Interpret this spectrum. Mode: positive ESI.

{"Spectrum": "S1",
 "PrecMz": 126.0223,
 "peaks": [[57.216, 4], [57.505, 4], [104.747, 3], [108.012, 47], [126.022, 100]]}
Ion formula C2H8NO3S+; adduct and structure open. A better scan would help confirm this. Estimated probability 0.98. Elutes at 333 s. CE 30.
Peak formulas, by exact mass: 126.022 precursor; 108.012 C2H6NO2S+ (H2O lost)
Structure candidates for C2H7NO3S [M+H]+, most likely first: 0.17 Taurine, NCCS(=O)(=O)O; 0.83 none of these

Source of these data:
Organism: Homo sapiens
Mass spectrometer: Thermo Q Exactive Plus Orbitrap
Material: jejunum lumen supernatant
Method: HILIC, positive mode
Time: time point 10
This injection: factor: Time point 10
Dataset: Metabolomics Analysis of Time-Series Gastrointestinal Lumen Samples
